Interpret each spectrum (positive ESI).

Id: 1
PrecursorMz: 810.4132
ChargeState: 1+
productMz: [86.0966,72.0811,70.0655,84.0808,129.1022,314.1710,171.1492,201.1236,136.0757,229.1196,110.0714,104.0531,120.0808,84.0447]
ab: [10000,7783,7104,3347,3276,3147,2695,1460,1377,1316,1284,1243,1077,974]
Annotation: Best ion formula, uncertain: C37H57N9NaO10+. Another ion of the same compound would help confirm this. RT = 200 s.
Annotated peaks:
  70.0655 C4H8N+
  72.0811 C4H10N+
  84.0447 C4H6NO+
  84.0808 C5H10N+
  86.0966 C5H12N+
  110.0714 C5H8N3+
  120.0808 C8H10N+
  129.1022 C6H13N2O+
  136.0757 C8H10NO+
  171.1492 C9H19N2O+
  201.1236 C9H17N2O3+

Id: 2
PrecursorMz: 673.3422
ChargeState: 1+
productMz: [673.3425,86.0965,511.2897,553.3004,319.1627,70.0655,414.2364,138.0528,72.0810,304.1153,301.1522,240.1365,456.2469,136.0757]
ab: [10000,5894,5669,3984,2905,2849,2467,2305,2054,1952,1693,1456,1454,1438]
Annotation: Best ion formula, uncertain: C32H50N4NaO10+. RT = 201 s.
Annotated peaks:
  70.0655 C4H8N+
  72.0810 C4H10N+
  86.0965 C5H12N+
  136.0757 C8H10NO+
  138.0528 C5H9NNaO2+
  240.1365 C14H19NNaO+
  414.2364 C21H33N3NaO4+
  456.2469 C23H35N3NaO5+
  511.2897 C26H40N4NaO5+
  673.3425 C32H50N4NaO10+ (precursor)

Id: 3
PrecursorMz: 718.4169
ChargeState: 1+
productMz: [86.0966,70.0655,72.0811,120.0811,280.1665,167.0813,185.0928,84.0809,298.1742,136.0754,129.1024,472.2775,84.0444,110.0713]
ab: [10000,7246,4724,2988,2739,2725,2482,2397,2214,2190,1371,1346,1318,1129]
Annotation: Likely formula C35H55N7O9 ([M+H]+, ion C35H56N7O9+). RT = 201 s.
Annotated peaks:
  70.0655 C4H8N+
  72.0811 C4H10N+
  84.0444 C4H6NO+
  84.0809 C5H10N+
  86.0966 C5H12N+
  110.0713 C5H8N3+
  120.0811 C8H10N+
  129.1024 C6H13N2O+
  136.0754 C8H10NO+
  167.0813 C8H11N2O2+
  185.0928 C8H13N2O3+
  280.1665 C14H22N3O3+
  472.2775 C21H38N5O7+

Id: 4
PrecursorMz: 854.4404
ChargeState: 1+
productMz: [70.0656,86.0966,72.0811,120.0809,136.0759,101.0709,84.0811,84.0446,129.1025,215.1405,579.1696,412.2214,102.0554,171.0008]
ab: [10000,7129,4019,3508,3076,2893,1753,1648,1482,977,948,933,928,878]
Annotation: Best ion formula, uncertain: C39H61N9NaO11+. Another ion of the same compound would help confirm this. RT = 202 s.
Annotated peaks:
  70.0656 C4H8N+
  72.0811 C4H10N+
  84.0446 C4H6NO+
  84.0811 C5H10N+
  86.0966 C5H12N+
  101.0709 C4H9N2O+
  102.0554 C4H8NO2+
  120.0809 C8H10N+
  129.1025 C6H13N2O+
  136.0759 C8H10NO+
  171.0008 C3H4N2NaO5+
  215.1405 C13H20NaO+
  579.1696 C26H28N4NaO10+

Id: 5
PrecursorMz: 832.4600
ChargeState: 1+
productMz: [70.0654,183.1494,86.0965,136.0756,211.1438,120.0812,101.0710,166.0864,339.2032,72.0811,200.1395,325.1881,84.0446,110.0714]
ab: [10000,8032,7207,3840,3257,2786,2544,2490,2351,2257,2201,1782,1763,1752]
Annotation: Best ion formula, uncertain: C39H62N9O11+. This scan alone may not settle the call. RT = 202 s.
Annotated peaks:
  70.0654 C4H8N+
  72.0811 C4H10N+
  84.0446 C4H6NO+
  86.0965 C5H12N+
  101.0710 C4H9N2O+
  110.0714 C5H8N3+
  120.0812 C8H10N+
  136.0756 C8H10NO+
  166.0864 C9H12NO2+
  183.1494 C10H19N2O+
  200.1395 C9H18N3O2+
  211.1438 C11H19N2O2+

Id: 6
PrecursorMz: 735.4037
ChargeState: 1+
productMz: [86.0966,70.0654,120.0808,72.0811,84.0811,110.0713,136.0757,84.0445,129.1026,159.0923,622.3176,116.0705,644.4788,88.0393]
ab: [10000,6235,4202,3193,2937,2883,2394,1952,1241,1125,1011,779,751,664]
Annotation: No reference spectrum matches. Formula: undetermined. Fragments with one fitting formula: 159.0923 C10H11N2+, 136.0757 C8H10NO+, 129.1026 C6H13N2O+, 120.0808 C8H10N+, 116.0705 C5H10NO2+, 110.0713 C5H8N3+, 88.0393 C3H6NO2+, 86.0966 C5H12N+, 84.0811 C5H10N+, 84.0445 C4H6NO+, 72.0811 C4H10N+, 70.0654 C4H8N+. RT = 204 s

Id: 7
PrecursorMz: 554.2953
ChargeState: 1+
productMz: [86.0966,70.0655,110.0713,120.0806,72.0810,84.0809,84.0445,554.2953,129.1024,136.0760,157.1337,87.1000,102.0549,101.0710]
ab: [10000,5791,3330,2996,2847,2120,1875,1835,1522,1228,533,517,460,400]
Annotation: Best ion formula, uncertain: C24H45KN5O7+. Another ion of the same compound would help confirm this. RT = 206 s.
Annotated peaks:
  70.0655 C4H8N+
  72.0810 C4H10N+
  84.0445 C4H6NO+
  84.0809 C5H10N+
  86.0966 C5H12N+
  101.0710 C4H9N2O+
  102.0549 C4H8NO2+
  110.0713 C5H8N3+
  120.0806 C8H10N+
  129.1024 C6H13N2O+
  136.0760 C8H10NO+
  157.1337 C8H17N2O+
  554.2953 C24H45KN5O7+ (precursor)

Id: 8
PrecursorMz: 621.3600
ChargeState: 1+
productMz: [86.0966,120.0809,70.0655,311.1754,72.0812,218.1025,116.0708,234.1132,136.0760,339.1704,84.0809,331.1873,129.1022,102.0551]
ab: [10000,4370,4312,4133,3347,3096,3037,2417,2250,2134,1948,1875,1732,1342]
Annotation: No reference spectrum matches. Formula candidates: C29H53N2O12+ (97% of fragment height). Fragments with one fitting formula: 136.0760 C8H10NO+, 129.1022 C6H13N2O+, 120.0809 C8H10N+, 116.0708 C5H10NO2+, 102.0551 C4H8NO2+, 86.0966 C5H12N+, 84.0809 C5H10N+, 72.0812 C4H10N+, 70.0655 C4H8N+. RT = 206 s

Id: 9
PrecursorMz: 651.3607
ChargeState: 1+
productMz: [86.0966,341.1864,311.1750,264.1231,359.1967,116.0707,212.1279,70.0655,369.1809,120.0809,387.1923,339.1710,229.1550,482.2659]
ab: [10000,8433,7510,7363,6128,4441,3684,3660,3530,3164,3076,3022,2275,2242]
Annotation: Best ion formula, uncertain: C32H51N4O10+. RT = 207 s.
Annotated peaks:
  70.0655 C4H8N+
  86.0966 C5H12N+
  116.0707 C5H10NO2+
  120.0809 C8H10N+
  212.1279 C11H18NO3+
  229.1550 C11H21N2O3+
  264.1231 C14H18NO4+
  311.1750 C19H23N2O2+
  339.1710 C20H23N2O3+
  341.1864 C20H25N2O3+
  359.1967 C20H27N2O4+
  369.1809 C21H25N2O4+
  387.1923 C21H27N2O5+
  482.2659 C29H38O6+•

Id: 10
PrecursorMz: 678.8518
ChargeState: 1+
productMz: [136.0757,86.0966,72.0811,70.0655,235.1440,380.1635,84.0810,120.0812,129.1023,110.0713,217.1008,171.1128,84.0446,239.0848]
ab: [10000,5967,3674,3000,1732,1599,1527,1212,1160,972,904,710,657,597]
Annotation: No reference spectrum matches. Formula: undetermined. Fragments with one fitting formula: 171.1128 C8H15N2O2+, 136.0757 C8H10NO+, 129.1023 C6H13N2O+, 120.0812 C8H10N+, 110.0713 C5H8N3+, 86.0966 C5H12N+, 84.0810 C5H10N+, 84.0446 C4H6NO+, 72.0811 C4H10N+, 70.0655 C4H8N+. RT = 209 s

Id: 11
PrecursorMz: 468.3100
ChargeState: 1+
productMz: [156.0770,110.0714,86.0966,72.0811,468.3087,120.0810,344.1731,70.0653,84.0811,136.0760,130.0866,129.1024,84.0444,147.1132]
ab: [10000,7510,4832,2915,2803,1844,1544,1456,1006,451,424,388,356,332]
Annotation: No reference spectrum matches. Formula: undetermined. Fragments with one fitting formula: 156.0770 C6H10N3O2+, 120.0810 C8H10N+, 110.0714 C5H8N3+, 86.0966 C5H12N+, 84.0811 C5H10N+, 72.0811 C4H10N+, 70.0653 C4H8N+. RT = 211 s

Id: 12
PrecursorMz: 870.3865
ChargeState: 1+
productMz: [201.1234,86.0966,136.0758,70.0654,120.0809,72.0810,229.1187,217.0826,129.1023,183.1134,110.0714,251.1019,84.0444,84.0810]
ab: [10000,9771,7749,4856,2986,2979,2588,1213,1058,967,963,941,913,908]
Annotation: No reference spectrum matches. Formula: undetermined. Fragments with one fitting formula: 136.0758 C8H10NO+, 129.1023 C6H13N2O+, 120.0809 C8H10N+, 110.0714 C5H8N3+, 86.0966 C5H12N+, 84.0810 C5H10N+, 84.0444 C4H6NO+, 72.0810 C4H10N+, 70.0654 C4H8N+. RT = 213 s

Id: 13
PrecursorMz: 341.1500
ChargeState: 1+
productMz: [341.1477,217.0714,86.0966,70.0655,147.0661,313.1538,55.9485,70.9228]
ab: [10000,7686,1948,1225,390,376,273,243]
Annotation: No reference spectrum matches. Formula: undetermined. Fragments with one fitting formula: 86.0966 C5H12N+, 70.0655 C4H8N+. RT = 213 s

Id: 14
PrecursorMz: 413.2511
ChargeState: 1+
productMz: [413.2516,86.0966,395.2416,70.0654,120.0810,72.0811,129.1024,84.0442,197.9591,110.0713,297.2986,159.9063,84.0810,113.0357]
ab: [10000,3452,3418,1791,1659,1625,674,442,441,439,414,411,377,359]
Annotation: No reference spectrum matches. Formula candidates: C18H33N6O5+ (80% of fragment height). Neutral losses: H2O to 395.2416. Fragments with one fitting formula: 129.1024 C6H13N2O+, 120.0810 C8H10N+, 110.0713 C5H8N3+, 86.0966 C5H12N+, 84.0810 C5H10N+, 84.0442 C4H6NO+, 72.0811 C4H10N+, 70.0654 C4H8N+. RT = 218 s

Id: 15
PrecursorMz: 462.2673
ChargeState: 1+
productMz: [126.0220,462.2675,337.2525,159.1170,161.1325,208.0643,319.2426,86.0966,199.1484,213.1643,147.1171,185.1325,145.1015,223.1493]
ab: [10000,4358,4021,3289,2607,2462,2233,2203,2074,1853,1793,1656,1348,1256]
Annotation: Best ion formula, uncertain: C26H40NO4S+. RT = 218 s.
Annotated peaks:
  86.0966 C5H12N+
  126.0220 C2H8NO3S+
  145.1015 C11H13+
  147.1171 C11H15+
  159.1170 C12H15+
  161.1325 C12H17+
  185.1325 C14H17+
  199.1484 C15H19+
  208.0643 C7H14NO4S+
  213.1643 C16H21+
  223.1493 C17H19+
  319.2426 C24H31+
  337.2525 C24H33O+
  462.2675 C26H40NO4S+ (precursor)

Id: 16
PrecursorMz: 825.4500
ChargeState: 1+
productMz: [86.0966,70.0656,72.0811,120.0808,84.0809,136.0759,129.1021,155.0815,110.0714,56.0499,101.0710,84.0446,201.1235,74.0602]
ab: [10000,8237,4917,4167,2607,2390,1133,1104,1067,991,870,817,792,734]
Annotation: Best ion formula, uncertain: C41H61N8O10+. This scan alone may not settle the call. RT = 218 s.
Annotated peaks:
  56.0499 C3H6N+
  70.0656 C4H8N+
  72.0811 C4H10N+
  74.0602 C3H8NO+
  84.0446 C4H6NO+
  84.0809 C5H10N+
  86.0966 C5H12N+
  101.0710 C4H9N2O+
  110.0714 C5H8N3+
  120.0808 C8H10N+
  129.1021 C6H13N2O+
  136.0759 C8H10NO+
  155.0815 C7H11N2O2+
  201.1235 C9H17N2O3+

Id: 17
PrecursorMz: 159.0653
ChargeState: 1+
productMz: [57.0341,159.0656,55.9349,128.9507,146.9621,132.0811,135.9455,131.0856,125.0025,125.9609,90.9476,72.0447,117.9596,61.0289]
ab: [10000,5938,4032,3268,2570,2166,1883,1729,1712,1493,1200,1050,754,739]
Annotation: Best ion formula, uncertain: C7H11O4+. RT = 219 s

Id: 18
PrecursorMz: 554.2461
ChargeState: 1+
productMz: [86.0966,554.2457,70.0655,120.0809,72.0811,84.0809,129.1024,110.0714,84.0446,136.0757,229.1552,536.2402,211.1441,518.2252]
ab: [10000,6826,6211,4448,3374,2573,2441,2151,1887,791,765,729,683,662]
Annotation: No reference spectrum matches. Formula candidates: C24H36N5O10+ (94% of fragment height). Fragments with one fitting formula: 136.0757 C8H10NO+, 129.1024 C6H13N2O+, 120.0809 C8H10N+, 110.0714 C5H8N3+, 86.0966 C5H12N+, 84.0809 C5H10N+, 84.0446 C4H6NO+, 72.0811 C4H10N+, 70.0655 C4H8N+. RT = 219 s

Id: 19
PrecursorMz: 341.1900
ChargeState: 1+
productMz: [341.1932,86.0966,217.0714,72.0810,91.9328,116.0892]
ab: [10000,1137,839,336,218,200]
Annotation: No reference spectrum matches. Formula: undetermined. Fragments with one fitting formula: 86.0966 C5H12N+, 72.0810 C4H10N+. RT = 220 s

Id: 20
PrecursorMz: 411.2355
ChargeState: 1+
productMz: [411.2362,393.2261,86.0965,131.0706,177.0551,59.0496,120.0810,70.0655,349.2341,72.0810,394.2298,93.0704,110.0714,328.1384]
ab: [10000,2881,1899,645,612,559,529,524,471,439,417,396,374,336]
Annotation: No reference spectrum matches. Formula candidates: C18H31N6O5+ (86% of fragment height). Neutral losses: H2O to 393.2261. Fragments with one fitting formula: 131.0706 C6H11O3+, 120.0810 C8H10N+, 110.0714 C5H8N3+, 93.0704 C7H9+, 86.0965 C5H12N+, 72.0810 C4H10N+, 70.0655 C4H8N+, 59.0496 C3H7O+. RT = 221 s

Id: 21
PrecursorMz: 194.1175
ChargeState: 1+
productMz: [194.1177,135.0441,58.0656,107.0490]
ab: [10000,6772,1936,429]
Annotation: [M]+ of C11H16NO2; best candidate, uncertain: (4-carboxyphenyl)methyl-trimethylazanium, C[N+](C)(C)Cc1ccc(C(=O)O)cc1. RT = 222 s.
Annotated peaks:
  58.0656 C3H8N+
  107.0490 C7H7O+
  135.0441 C8H7O2+
  194.1177 C11H16NO2+ (precursor)
Possible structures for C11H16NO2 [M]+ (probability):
  (4-carboxyphenyl)methyl-trimethylazanium, C[N+](C)(C)Cc1ccc(C(=O)O)cc1, p=0.58
  (3-carboxyphenyl)methyl-trimethylazanium, C[N+](C)(C)Cc1cccc(C(=O)O)c1, p=0.06
  not listed, p=0.36

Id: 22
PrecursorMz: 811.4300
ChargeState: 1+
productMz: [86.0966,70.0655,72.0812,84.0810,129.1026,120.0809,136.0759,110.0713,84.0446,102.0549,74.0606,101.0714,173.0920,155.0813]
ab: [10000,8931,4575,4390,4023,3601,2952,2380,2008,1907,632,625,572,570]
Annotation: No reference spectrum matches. Formula: undetermined. Fragments with one fitting formula: 173.0920 C7H13N2O3+, 136.0759 C8H10NO+, 129.1026 C6H13N2O+, 120.0809 C8H10N+, 110.0713 C5H8N3+, 102.0549 C4H8NO2+, 101.0714 C4H9N2O+, 86.0966 C5H12N+, 84.0810 C5H10N+, 84.0446 C4H6NO+, 74.0606 C3H8NO+, 72.0812 C4H10N+, 70.0655 C4H8N+. RT = 223 s

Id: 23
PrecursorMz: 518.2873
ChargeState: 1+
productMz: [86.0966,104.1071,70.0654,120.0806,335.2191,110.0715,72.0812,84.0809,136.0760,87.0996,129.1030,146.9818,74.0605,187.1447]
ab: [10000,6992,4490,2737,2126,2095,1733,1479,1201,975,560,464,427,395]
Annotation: A weak lead: PC 15:0, C23H46NO8P, [M+Na]+. This scan alone may not settle the call. RT = 223 s.
Annotated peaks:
  70.0654 C4H8N+
  72.0812 C4H10N+
  74.0605 C3H8NO+
  84.0809 C5H10N+
  86.0966 C5H12N+
  104.1071 C5H14NO+
  120.0806 C8H10N+
  136.0760 C8H10NO+
  146.9818 C2H5NaO4P+
  335.2191 C18H32NaO4+

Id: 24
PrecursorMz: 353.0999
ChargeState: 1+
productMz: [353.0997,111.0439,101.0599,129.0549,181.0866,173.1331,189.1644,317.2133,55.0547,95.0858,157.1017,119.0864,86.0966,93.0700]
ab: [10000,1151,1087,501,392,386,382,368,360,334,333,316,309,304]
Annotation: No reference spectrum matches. Formula: undetermined. Fragments with one fitting formula: 157.1017 C12H13+, 129.0549 C6H9O3+, 101.0599 C5H9O2+, 95.0858 C7H11+, 93.0700 C7H9+, 86.0966 C5H12N+, 55.0547 C4H7+. RT = 227 s

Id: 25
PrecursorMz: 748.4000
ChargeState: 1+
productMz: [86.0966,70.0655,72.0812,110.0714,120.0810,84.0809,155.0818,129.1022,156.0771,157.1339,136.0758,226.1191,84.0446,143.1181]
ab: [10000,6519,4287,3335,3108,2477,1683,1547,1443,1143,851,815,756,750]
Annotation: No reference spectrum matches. Formula: undetermined. Fragments with one fitting formula: 157.1339 C8H17N2O+, 156.0771 C6H10N3O2+, 155.0818 C7H11N2O2+, 143.1181 C7H15N2O+, 136.0758 C8H10NO+, 129.1022 C6H13N2O+, 120.0810 C8H10N+, 110.0714 C5H8N3+, 86.0966 C5H12N+, 84.0809 C5H10N+, 84.0446 C4H6NO+, 72.0812 C4H10N+, 70.0655 C4H8N+. RT = 228 s

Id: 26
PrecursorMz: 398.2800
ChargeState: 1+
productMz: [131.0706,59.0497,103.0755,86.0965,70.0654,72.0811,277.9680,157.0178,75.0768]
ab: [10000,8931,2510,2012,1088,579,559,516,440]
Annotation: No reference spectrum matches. Formula: undetermined. Fragments with one fitting formula: 131.0706 C6H11O3+, 103.0755 C5H11O2+, 86.0965 C5H12N+, 72.0811 C4H10N+, 70.0654 C4H8N+, 59.0497 C3H7O+. RT = 229 s

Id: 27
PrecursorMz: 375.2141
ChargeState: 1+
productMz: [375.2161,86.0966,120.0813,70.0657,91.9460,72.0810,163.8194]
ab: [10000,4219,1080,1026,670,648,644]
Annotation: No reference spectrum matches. Formula: undetermined. Fragments with one fitting formula: 120.0813 C8H10N+, 86.0966 C5H12N+, 72.0810 C4H10N+, 70.0657 C4H8N+. RT = 230 s

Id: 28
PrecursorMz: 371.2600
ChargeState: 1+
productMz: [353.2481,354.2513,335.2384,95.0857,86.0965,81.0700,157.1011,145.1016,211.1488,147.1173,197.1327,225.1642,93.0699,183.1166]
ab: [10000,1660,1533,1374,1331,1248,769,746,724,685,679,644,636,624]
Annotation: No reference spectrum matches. Formula: undetermined. Neutral losses: 2 H2O to 335.2384. Fragments with one fitting formula: 157.1011 C12H13+, 147.1173 C11H15+, 145.1016 C11H13+, 95.0857 C7H11+, 93.0699 C7H9+, 86.0965 C5H12N+, 81.0700 C6H9+. RT = 232 s

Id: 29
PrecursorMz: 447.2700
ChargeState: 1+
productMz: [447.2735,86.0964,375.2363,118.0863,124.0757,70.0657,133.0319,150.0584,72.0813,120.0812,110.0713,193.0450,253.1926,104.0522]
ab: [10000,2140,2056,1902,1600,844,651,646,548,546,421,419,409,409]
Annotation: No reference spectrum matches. Formula: undetermined. Fragments with one fitting formula: 124.0757 C7H10NO+, 120.0812 C8H10N+, 118.0863 C5H12NO2+, 110.0713 C5H8N3+, 86.0964 C5H12N+, 72.0813 C4H10N+, 70.0657 C4H8N+. RT = 233 s

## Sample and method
Source: Mus musculus
MS platform: Q Exactive
Material: caecum
Extract: methanol-water (1:1)
Method: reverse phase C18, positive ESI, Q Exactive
Title: ABX 3D Mouse Plates 1-16
